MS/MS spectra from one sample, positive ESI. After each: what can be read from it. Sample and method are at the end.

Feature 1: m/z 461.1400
(145.0280 16)
(177.0543 81) C10H9O3+
(201.0522 17)
(205.0471 999) C9H10NaO4+
(206.0505 47)
(266.0758 188) C11H15NaO6+•
(267.0826 37)
(431.1295 11)
(461.1411 249) precursor
Assignment: Likely formula C21H26O10 ([M+Na]+, ion C21H26NaO10+). Observed at 152 s.
Candidates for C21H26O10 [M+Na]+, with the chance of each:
- COc1cc(C(=O)C(CO)Oc2c(OC)cc(C(O)C(O)CO)cc2OC)ccc1O (in silico), p=13%
- something else, p=87%

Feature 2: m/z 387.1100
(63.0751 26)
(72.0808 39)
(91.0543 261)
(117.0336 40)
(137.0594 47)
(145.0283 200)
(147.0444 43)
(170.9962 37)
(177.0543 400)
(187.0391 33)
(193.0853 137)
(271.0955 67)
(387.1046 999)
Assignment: Formula candidates: C17H23O8S+ (90% of fragment height). The first would be C17H22O8S as [M+H]+. Under C17H23O8S+: peaks explained: 271.0955 C16H15O4+, 193.0853 C11H13O3+, 187.0391 C11H7O3+, 177.0543 C10H9O3+, 170.9962 C3H7O6S+, 147.0444 C9H7O2+, 145.0283 C9H5O2+, 137.0594 C8H9O2+, 117.0336 C8H5O+, 91.0543 C7H7+. Observed at 159 s.

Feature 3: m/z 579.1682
(52.9090 59)
(53.9999 65)
(57.9912 60)
(104.0729 68)
(140.0689 109)
(145.0498 70) C6H9O4+
(205.0472 686) C9H10NaO4+
(267.0847 348) C11H16NaO6+
(387.6526 74)
(471.9640 70)
(579.1674 999) precursor
Assignment: Likely formula C25H32O14 ([M+Na]+, ion C25H32NaO14+). This scan alone may not settle the call. Observed at 149 s.
Candidates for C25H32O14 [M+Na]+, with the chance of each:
- COc1cc(C(=O)OCC2OC(Oc3c(OC)cc(C(O)C(O)CO)cc3OC)C(O)C(O)C2O)ccc1O (in silico), p=11%
- something else, p=89%

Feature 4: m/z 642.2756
(75.0442 16)
(85.0284 12)
(89.0597 10)
(91.0542 15)
(93.0335 107) C6H5O+
(93.0699 19)
(106.0413 53)
(121.0647 100) C8H9O+
(125.0596 51) C7H9O2+
(149.0597 314) C9H9O2+
(150.0630 11)
(151.0753 20)
(153.0909 114) C9H13O2+
(163.0387 17)
(167.0703 10)
(177.0546 282) C10H9O3+
(178.0583 13)
(181.0858 264) C10H13O3+
(182.0896 13)
(191.0702 21)
(209.0808 999) C11H13O4+
(210.0843 55)
Assignment: Likely formula C30H40O14 ([M+NH4]+, ion C30H44NO14+). Observed at 149 s.

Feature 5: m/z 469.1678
(66.0080 7)
(81.0313 7)
(83.0105 33) C2H4NaO2+
(95.0103 61) C3H4NaO2+
(96.0183 24)
(111.0053 12)
(112.0133 20)
(113.0209 81) C3H6NaO3+
(126.0289 8)
(141.0156 7)
(141.0522 7)
(144.0028 11)
(157.0472 25) C5H10NaO4+
(167.0315 9)
(185.0419 107) C6H10NaO5+
(201.0367 61) C6H10NaO6+
(203.0523 33) C6H12NaO6+
(217.0470 25) C10H10NaO4+
(228.0760 7)
(232.0705 415) C11H13NaO4+•
(233.0758 36)
(243.0836 11)
(259.0783 87) C9H16NaO7+
(275.0883 38) C13H16NaO5+ (loss of C7H14O6)
(307.1145 10)
(438.1500 60) C19H27NaO10+•
(439.1564 48) C19H28NaO10+ (loss of CH2O)
(469.1678 999) precursor
Assignment: Tentatively COc1cc(C=CCO)cc(OC)c1OC(CO)COC1OC(CO)C(O)C(O)C1O or a related isomer (C20H30O11, [M+Na]+). Observed at 150 s.
Candidates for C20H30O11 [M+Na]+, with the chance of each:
- COc1cc(C=CCO)cc(OC)c1OC(CO)COC1OC(CO)C(O)C(O)C1O, p=65%
- something else, p=35%

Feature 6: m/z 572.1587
(83.0104 102) C2H4NaO2+
(95.0102 273) C3H4NaO2+
(113.0209 284) C3H6NaO3+
(141.0523 320) C5H10NaO3+
(144.0026 53)
(157.0473 185) C5H10NaO4+
(169.0467 356) C6H10NaO4+
(177.0544 85) C10H9O3+
(185.0418 453) C6H10NaO5+
(187.0581 75) C6H12NaO5+
(201.0367 999) C6H10NaO6+
(203.0518 207) C6H12NaO6+
(232.9831 51)
(243.1216 49) C12H19O5+
(245.0629 186) C8H14NaO7+
(252.0492 49) C11H10NO6+
(259.0786 271) C9H16NaO7+
(287.0724 185)
(298.0251 56)
(303.1021 64) C20H15O3+
(331.0998 175) C12H20NaO9+
(347.0945 770) C12H20NaO10+
(348.0988 100)
(382.9702 62)
(393.1000 97) C13H22NaO12+ (loss of C9H9NO3)
(541.1403 287) C21H28NNaO14+•
(542.1415 77)
(553.9387 51)
Assignment: Ion formula probably C22H31NNaO15+. Observed at 156 s.

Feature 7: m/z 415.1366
(89.0598 239) C4H9O2+
(133.0859 115) C6H13O3+
(163.0388 42) C9H7O3+
(167.0706 26) C9H11O3+
(177.0551 149) C10H9O3+
(216.1230 29)
(219.0619 20) C10H12NaO4+ (loss of C10H12O4)
(385.1266 149) C19H22NaO7+ (loss of CH2O)
(415.1367 999) precursor
Assignment: Ion formula probably C20H24NaO8+. This scan alone may not settle the call. Observed at 158 s.

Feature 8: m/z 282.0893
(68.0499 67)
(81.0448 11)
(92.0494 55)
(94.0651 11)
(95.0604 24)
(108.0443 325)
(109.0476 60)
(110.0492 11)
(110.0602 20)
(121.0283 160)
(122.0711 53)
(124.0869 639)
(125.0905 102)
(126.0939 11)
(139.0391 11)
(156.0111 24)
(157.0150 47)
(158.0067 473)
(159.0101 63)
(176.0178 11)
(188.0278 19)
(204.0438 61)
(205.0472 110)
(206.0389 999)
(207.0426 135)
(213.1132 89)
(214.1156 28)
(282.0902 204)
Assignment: By mass alone: 124.0869 C6H10N3+, 122.0711 C6H8N3+, 108.0443 C6H6NO+, 92.0494 C6H6N+, 68.0499 C4H6N+. Observed at 144 s.

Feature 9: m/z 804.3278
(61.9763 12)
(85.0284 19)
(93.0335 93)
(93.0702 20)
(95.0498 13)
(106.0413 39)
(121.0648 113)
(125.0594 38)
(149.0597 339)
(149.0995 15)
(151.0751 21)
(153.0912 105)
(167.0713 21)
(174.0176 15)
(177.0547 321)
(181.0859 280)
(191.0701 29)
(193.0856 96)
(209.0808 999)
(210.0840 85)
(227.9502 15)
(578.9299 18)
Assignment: By mass alone: 153.0912 C9H13O2+, 121.0648 C8H9O+, 93.0335 C6H5O+. Observed at 146 s.

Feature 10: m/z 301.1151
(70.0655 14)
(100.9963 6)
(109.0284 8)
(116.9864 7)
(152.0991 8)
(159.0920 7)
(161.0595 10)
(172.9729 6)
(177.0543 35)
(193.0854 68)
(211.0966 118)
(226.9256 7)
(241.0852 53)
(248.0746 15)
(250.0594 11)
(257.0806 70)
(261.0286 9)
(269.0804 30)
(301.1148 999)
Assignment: By mass alone: 159.0920 C10H11N2+, 109.0284 C6H5O2+, 70.0655 C4H8N+. Observed at 152 s.

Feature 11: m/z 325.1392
(53.0391 11)
(57.0339 26)
(69.0338 106) C4H5O+
(71.0495 42) C4H7O+
(81.0336 220) C5H5O+
(82.0371 11)
(85.0283 32)
(97.0282 14)
(99.0439 63) C5H7O2+
(109.0284 58) C6H5O2+
(117.0544 14)
(127.0384 16)
(135.0440 41) C8H7O2+ (loss of C7H14N2O4)
(145.0285 69) C9H5O2+ (loss of C6H16N2O4)
(163.0390 999) C9H7O3+ (loss of C6H14N2O3)
(164.0417 47)
(173.0711 11)
(175.0865 45) C10H11N2O+ (loss of C5H10O5)
(177.0546 12)
(181.0495 51) C9H9O4+ (loss of C6H12N2O2)
(191.0814 716) C10H11N2O2+ (*n1c(=O)c(=O)[nH]c2cc(C)c(C)cc21)
(192.0851 57)
(289.1187 15)
(307.0790 71)
(307.1282 224) C15H19N2O5+ (loss of H2O)
(325.1360 115) precursor
Assignment: Likely Quinoxalinedione + 2Methyl +, Cc1cc2[nH]c(=O)c(=O)n(CC(O)C(O)C(O)CO)c2cc1C (C15H20N2O6, [M+H]+). Observed at 149 s.
Candidates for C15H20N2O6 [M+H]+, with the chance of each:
- Quinoxalinedione + 2Methyl +, Cc1cc2[nH]c(=O)c(=O)n(CC(O)C(O)C(O)CO)c2cc1C, p=76%
- something else, p=24%

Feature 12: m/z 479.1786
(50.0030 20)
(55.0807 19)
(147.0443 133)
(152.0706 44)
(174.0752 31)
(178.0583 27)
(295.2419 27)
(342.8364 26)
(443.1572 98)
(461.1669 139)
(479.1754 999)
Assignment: Formula candidates: C24H28N2NaO7+ (71% of fragment height). The first would be C24H28N2O7 as [M+Na]+. Under C24H28N2NaO7+: fragment formulas: 461.1669 C24H26N2NaO6+, 174.0752 C7H12NO4+, 152.0706 C8H10NO2+, 147.0443 C9H7O2+, 50.0030 C3N+. Mass differences fit 2 H2O to 443.1572. Observed at 156 s.

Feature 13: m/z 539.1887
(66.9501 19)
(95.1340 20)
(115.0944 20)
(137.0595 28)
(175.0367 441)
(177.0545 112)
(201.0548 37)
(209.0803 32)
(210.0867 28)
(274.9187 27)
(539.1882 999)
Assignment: Formula candidates: C27H32NaO10+ (74% of fragment height). The first would be C27H32O10 as [M+Na]+. Under C27H32NaO10+: fragment formulas: 209.0803 C11H13O4+, 201.0548 C12H9O3+, 177.0545 C10H9O3+, 175.0367 C8H8NaO3+, 137.0595 C8H9O2+. Observed at 160 s.

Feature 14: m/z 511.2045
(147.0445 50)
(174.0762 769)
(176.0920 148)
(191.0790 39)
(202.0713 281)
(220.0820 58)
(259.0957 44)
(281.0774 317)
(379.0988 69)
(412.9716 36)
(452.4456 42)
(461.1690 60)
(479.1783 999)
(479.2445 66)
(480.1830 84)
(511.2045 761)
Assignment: Formula candidates: C25H32N2NaO8+ (79% of fragment height). Mass differences fit CH4O to 479.1783. By mass alone: 174.0762 C7H12NO4+. Observed at 155 s.

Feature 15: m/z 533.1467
(63.0318 18)
(102.9440 18)
(150.0548 111)
(163.0394 45) C9H7O3+
(177.0547 41) C10H9O3+
(181.0506 32)
(209.0908 30)
(227.0527 646) C8H12NaO6+
(275.7432 26)
(329.0840 999) C12H18NaO9+
(330.0870 45)
(369.0285 25)
(533.1450 200) precursor
Assignment: Likely formula C20H30O15 ([M+Na]+, ion C20H30NaO15+). Observed at 150 s.
Candidates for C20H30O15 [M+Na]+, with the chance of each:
- CC(=O)OCC1OC(OC2(COC(C)=O)OC(CO)C(O)C2O)C(OC(C)=O)C(O)C1OC(C)=O, p=6%
- CC(=O)OCC1OC(OC2(COC(C)=O)OC(CO)C(O)C2O)C(OC(C)=O)C(OC(C)=O)C1O, p=5%
- something else, p=89%

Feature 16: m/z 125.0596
(56.9652 32)
(65.0389 507) C5H5+ (loss of C2H4O2)
(66.0422 16)
(71.9521 29)
(79.0544 22)
(81.0700 14)
(84.0446 12)
(84.9598 549)
(93.0335 189) C6H5O+ (loss of CH4O)
(97.0076 13)
(97.0284 30)
(97.0648 14)
(102.9482 16)
(102.9702 109)
(110.0363 42)
(111.0440 999) C6H7O2+ (loss of CH2)
(112.0474 33)
(120.9805 36)
(125.0597 295) precursor
Assignment: Likely Guaiacol, COc1ccccc1O (C7H8O2, [M+H]+). Observed at 146 s.
Candidates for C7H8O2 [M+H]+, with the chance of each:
- Guaiacol, COc1ccccc1O, p=84%
- methyl cyclopenta-1,4-diene-1-carboxylate, COC(=O)C1=CCC=C1, p=6%
- something else, p=10%

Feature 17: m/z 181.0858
(65.0388 54) C5H5+ (loss of C5H8O3)
(67.0546 15)
(82.0413 17)
(85.0285 61) C4H5O2+ (loss of C6H8O)
(91.0541 17)
(93.0334 13)
(93.0699 19)
(97.0649 24)
(107.0491 23)
(110.0361 23)
(111.0442 19)
(117.0334 13)
(121.0648 42) C8H9O+ (loss of C2H4O2)
(125.0599 23)
(135.0441 52) C8H7O2+ (loss of C2H6O)
(139.0387 13)
(142.0258 27)
(145.0284 40)
(148.0516 28)
(149.0597 999) C9H9O2+ (loss of CH4O)
(150.0631 42)
(152.1069 188)
(153.0542 16)
(153.1102 30)
(163.0389 238)
(164.0420 14)
(171.0649 22)
(181.0857 360) precursor
Assignment: Composition C10H13O3+; not identified further. This scan alone may not settle the call. Observed at 149 s.

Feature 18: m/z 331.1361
(72.0811 54)
(85.0283 43) C4H5O2+
(85.9943 30)
(116.1062 38)
(133.0641 40) C9H9O+ (loss of C4H15NaO7)
(147.0427 40)
(151.0382 39) C8H7O3+ (loss of C5H17NaO5)
(161.0592 40) C10H9O2+ (loss of C3H15NaO6)
(169.0837 182) C7H14NaO3+ (loss of C6H10O5)
(177.0545 80) C10H9O3+ (loss of C3H15NaO5)
(185.0417 194) C6H10NaO5+ (loss of C7H14O3)
(251.1817 39)
(315.0862 158)
(331.1375 999) precursor
Assignment: Ion formula probably C13H24NaO8+. Observed at 155 s.

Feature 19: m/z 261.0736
(53.0646 36)
(103.0543 44) C8H7+ (loss of C4H7NaO5)
(109.0288 42) C6H5O2+ (loss of C6H9NaO3)
(131.0485 52) C9H7O+ (loss of C3H7NaO4)
(145.0649 51) C10H9O+ (loss of C2H5NaO4)
(158.0599 53)
(173.0604 83) C11H9O2+ (loss of CH5NaO3)
(177.0551 58) C10H9O3+ (loss of C2H5NaO2)
(201.0548 180) C12H9O3+ (loss of H5NaO2)
(217.0871 49)
(229.0500 60)
(233.0814 202)
(261.0746 999) precursor
Assignment: Ion formula probably C12H14NaO5+. Another ion of the same compound would help confirm this. Observed at 147 s.

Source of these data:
Source given for the study: C57BL/6N
MS platform: Q Exactive
Material: rodent bedding
Latitude and longitude as deposited: 42.06 N, 87.67 W
Time: post stress
Extract: methanol-water (1:1)
Method: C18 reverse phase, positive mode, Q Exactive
Title: ONR Primary - Stool
Tags: sleep, GNPS, ONR, Stool, Metabolomics
